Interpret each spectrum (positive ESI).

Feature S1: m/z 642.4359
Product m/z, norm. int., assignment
625.4145, 100, C38H57O7+ loss of NH3
642.4404, 54, precursor
105.0703, 11, C8H9+
505.3582, 10, C30H49O6+
385.3024, 7, 
What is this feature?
Tentative composition C38H60NO7+. (p = 0.51). tR 5.0 min.
Possible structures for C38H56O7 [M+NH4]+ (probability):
  CCCCCCCCCCCCCCCC(=O)OCC(O)C1OC(c2ccc(C)cc2)OC2COC(c3ccc(C)cc3)OC21 (in silico) 0.10
  something else 0.90

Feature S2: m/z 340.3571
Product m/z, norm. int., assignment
340.3585, 100, precursor
88.1139, 4, C5H14N+
84.0819, 2, C5H10N+
211.0950, 2, 
102.1262, 1, C6H16N+
323.1778, 1, 
323.1930, 1, 
213.1217, 1, 
57.0740, 1, 
102.1347, 1, 
Identity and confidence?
Tentative composition C22H46NO+. (p = 0.68). tR 5.3 min.

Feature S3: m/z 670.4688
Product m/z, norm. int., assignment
653.4413, 100, C40H61O7+ loss of NH3
670.4681, 57, precursor
533.3845, 19, C32H53O6+
119.0859, 17, C9H11+
515.3677, 6, 
413.3242, 5, C24H45O5+
267.2679, 3, 
519.3709, 3, 
413.3388, 3, 
What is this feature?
Ion C40H64NO7+, likely [M+NH4]+ of C40H60O7; structure open. (p = 0.79). tR 5.4 min.
Possible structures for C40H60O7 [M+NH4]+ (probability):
  CCCCCCCCCCCCCCCCCC(=O)OCC(O)C1OC(c2ccc(C)cc2)OC2COC(c3ccc(C)cc3)OC21 0.30
  CCCCCCCCCCCCCCCCCC(=O)OCC(O)C1OC(c2ccc(C)c(C)c2)OC2COC(c3ccccc3)OC21 (in silico) 0.03
  CCCCCCCCCCCCCCCC(=O)OCC(O)C1OC(c2ccc(CC)cc2)OC2COC(c3ccc(CC)cc3)OC21 (in silico) 0.03
  something else 0.64

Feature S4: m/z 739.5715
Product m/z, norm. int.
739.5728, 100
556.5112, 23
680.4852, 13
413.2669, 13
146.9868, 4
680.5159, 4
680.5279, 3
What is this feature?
A weak lead: SM 35:1;O2, C40H81N2O6P, [M+Na]+. (p = 0.68). tR 5.7 min.

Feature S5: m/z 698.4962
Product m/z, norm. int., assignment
681.4732, 100, C42H65O7+ loss of NH3
698.5000, 60, precursor
119.0857, 18, C9H11+
413.3256, 6, C24H45O5+
663.4619, 3, 
547.3927, 2, 
Identity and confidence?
Tentative composition C42H68NO7+. (p = 0.58). tR 6.1 min.
Possible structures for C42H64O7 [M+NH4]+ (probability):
  CCCCCCCCCCCCCCCCCC(=O)OCC(O)C1OC(c2ccc(C)c(C)c2)OC2COC(c3ccc(C)c(C)c3)OC21 0.14
  something else 0.86

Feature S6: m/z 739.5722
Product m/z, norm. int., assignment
739.5743, 100, precursor
680.5004, 31, C37H72NNaO6P+ loss of C3H9N
556.5076, 19, 
Identity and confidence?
Ion C40H81N2NaO6P+, likely [M+Na]+ of C40H81N2O6P; structure open. Likely class: Sphingolipids. (p = 0.89). tR 6.1 min.

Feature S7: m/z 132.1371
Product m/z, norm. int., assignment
132.1379, 100, precursor
86.0981, 92, C5H12N+ loss of C2H6O
115.0876, 13, 
58.0676, 10, 
74.0643, 8, 
90.0946, 6, 
58.0743, 6, 
115.1317, 4, 
73.0379, 4, 
114.1237, 4, 
100.1119, 4, C6H14N+ loss of CH4O
115.1425, 3, 
115.0759, 3, 
72.0465, 2, 
What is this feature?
Tentative composition C7H18NO+. The call may need more than this one scan. (p = 0.62). tR 6.4 min.

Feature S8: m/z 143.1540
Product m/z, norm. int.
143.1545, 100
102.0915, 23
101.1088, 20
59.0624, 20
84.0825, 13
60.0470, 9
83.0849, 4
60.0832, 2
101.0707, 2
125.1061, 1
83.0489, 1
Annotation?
Ion C8H19N2+, likely [M+H]+ of C8H18N2; structure open. tR 6.4 min.

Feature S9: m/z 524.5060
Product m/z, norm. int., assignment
506.4926, 100, C33H64NO2+ loss of H2O
236.2378, 72, C16H30N+
524.5032, 33, precursor
488.4876, 13, C33H62NO+ loss of 2 H2O
224.2392, 7, C15H30N+
254.2427, 6, 
132.1441, 5, 
464.2408, 4, 
88.1157, 2, 
236.2651, 2, 
Best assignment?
Likely the lipid Cer 33:1;O2 (C33H65NO3, [M+H]+). (p = 0.80). tR 6.5 min.

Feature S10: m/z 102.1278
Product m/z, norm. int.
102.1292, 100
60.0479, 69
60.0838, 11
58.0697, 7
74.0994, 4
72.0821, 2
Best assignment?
Tentative composition C6H16N+. tR 6.6 min.

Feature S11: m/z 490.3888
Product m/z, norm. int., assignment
490.3907, 100, precursor
100.1121, 63, C6H14N+
473.1401, 19, 
83.0904, 10, 
473.1585, 5, 
473.2798, 3, 
455.3342, 3, 
What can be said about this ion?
Ion C30H52NO4+, likely [M+H]+ of C30H51NO4; structure open. A better scan would help confirm this. (p = 0.76). tR 6.7 min.

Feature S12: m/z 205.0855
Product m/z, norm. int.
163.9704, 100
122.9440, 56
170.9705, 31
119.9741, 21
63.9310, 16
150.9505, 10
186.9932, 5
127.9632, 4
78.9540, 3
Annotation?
Reads as inorganic or metal-containing ion. (p = 0.80). tR 6.8 min.

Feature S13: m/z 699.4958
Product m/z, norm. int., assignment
699.4932, 100, precursor
601.5200, 31, C37H70NaO4+ loss of H3PO4
579.5371, 19, C35H72NaO4+
Best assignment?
Ion C37H73NaO8P+, likely [M+Na]+ of C37H73O8P; structure open. Likely class: Glycerophospholipids. (p = 0.80). tR 7.0 min.

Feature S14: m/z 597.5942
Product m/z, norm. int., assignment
534.5274, 100, C35H68NO2+ loss of C2H9NO
264.2693, 56, C18H34N+
552.5375, 35, C35H70NO3+ loss of C2H7N
516.5170, 9, C35H66NO+ loss of C2H11NO2
282.2791, 7, C18H36NO+
597.5925, 5, precursor
252.2694, 4, C17H34N+
504.5198, 3, 
What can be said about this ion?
Likely the lipid Cer 37:1;O2 (C37H73NO3, [M+NH4]+). (p = 0.81). tR 7.1 min.

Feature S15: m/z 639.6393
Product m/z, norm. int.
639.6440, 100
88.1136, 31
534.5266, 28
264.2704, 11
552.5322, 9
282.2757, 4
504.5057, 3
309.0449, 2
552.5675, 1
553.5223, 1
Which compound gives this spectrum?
Small ions: 88.1136 C5H14N+. Formula candidates: C40H83N2O3+, score 0.40. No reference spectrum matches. tR 7.1 min.

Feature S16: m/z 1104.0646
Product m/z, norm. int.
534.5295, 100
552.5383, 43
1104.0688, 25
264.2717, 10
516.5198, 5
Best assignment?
Tentative composition C70H139N2O6+. Much of the strong signal is not assigned to this ion. tR 7.2 min.

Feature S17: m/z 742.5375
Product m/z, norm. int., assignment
742.5381, 100, precursor
601.5153, 12, C37H70NaO4+
699.4957, 11, C37H73NaO8P+ loss of C2H5N
579.5370, 8, 
164.0091, 4, C2H8NNaO4P+
120.9667, 1, 
429.2393, 1, C20H39NaO6P+
619.5292, 1, C37H72NaO5+
Which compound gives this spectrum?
A weak lead: PE 34:0, C39H78NO8P, [M+Na]+. (p = 0.56). tR 7.2 min.

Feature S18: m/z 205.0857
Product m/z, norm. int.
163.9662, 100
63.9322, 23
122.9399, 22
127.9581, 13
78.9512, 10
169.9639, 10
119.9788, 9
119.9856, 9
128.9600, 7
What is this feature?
Reads as inorganic or metal-containing ion. (p = 0.80). tR 7.4 min.

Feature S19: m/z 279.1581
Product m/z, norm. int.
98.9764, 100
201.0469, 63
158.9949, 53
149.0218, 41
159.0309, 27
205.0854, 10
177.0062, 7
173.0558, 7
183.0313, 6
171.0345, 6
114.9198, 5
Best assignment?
Probably not a sample metabolite as such: calcium adduct ion, CaC10H27N2O4+. (p = 0.73). tR 7.4 min.

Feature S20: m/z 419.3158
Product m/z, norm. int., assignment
149.0238, 100, C8H5O3+
419.3164, 85, precursor
88.1152, 10, 
85.1034, 10, 
71.0894, 9, 
340.9447, 5, 
Identity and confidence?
Tentative composition C26H43O4+. (p = 0.54). tR 7.5 min.
Possible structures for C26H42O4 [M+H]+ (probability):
  Diisononyl phthalate, CC(C)CCCCCCOC(=O)c1ccccc1C(=O)OCCCCCCC(C)C 0.30
  something else 0.70

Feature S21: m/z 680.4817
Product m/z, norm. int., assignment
663.4549, 100, C42H64O4P+ loss of NH3
607.3920, 37, C38H56O4P+ loss of C4H11N
551.3300, 27, C34H48O4P+
495.2668, 24, C30H40O4P+
680.4817, 12, precursor
439.2045, 5, C26H32O4P+
What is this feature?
[M+NH4]+ of C42H63O4P, probably Tris(2,4-di-tert-butylphenyl)phosphate, CC(C)(C)c1ccc(OP(=O)(Oc2ccc(C(C)(C)C)cc2C(C)(C)C)Oc2ccc(C(C)(C)C)cc2C(C)(C)C)c(C(C)(C)C)c1. (p = 0.73). tR 7.5 min.
Possible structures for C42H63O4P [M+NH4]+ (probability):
  Tris(2,4-di-tert-butylphenyl)phosphate, CC(C)(C)c1ccc(OP(=O)(Oc2ccc(C(C)(C)C)cc2C(C)(C)C)Oc2ccc(C(C)(C)C)cc2C(C)(C)C)c(C(C)(C)C)c1 0.73
  something else 0.27

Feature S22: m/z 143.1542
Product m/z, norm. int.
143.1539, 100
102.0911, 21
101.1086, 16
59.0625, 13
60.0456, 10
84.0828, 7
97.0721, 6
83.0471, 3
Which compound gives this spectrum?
Tentative composition C8H19N2+. A better scan would help confirm this. tR 7.6 min.

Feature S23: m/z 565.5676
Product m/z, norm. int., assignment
565.5657, 100, precursor
282.2805, 34, C18H36NO+
310.3112, 28, C20H40NO+
281.2954, 15, C18H37N2+
309.3315, 10, 
299.3105, 9, 
361.1741, 9, 
175.1475, 7, C13H19+
309.3177, 7, C21H41O+
327.3416, 5, 
548.3755, 5, 
What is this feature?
[M+H]+ of C36H72N2O2; probably N-[2-(hexadecanoylamino)ethyl]octadecanamide, CCCCCCCCCCCCCCCCCC(=O)NCCNC(=O)CCCCCCCCCCCCCCC or a near isomer. (p = 0.72). tR 7.7 min.
Possible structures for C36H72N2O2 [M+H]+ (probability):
  N-[2-(hexadecanoylamino)ethyl]octadecanamide, CCCCCCCCCCCCCCCCCC(=O)NCCNC(=O)CCCCCCCCCCCCCCC 0.72
  something else 0.28

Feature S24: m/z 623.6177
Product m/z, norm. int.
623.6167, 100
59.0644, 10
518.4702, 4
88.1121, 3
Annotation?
Tentative composition C41H83OS+. A better scan would help confirm this. tR 7.7 min.

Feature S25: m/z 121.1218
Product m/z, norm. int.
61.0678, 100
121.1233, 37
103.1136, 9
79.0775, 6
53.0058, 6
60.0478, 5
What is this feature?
Tentative composition C6H17O2+. Much of the strong signal is not assigned to this ion. tR 7.8 min.

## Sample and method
This injection: run type: standard; method: positive ion mode; material: lipid standards
Study: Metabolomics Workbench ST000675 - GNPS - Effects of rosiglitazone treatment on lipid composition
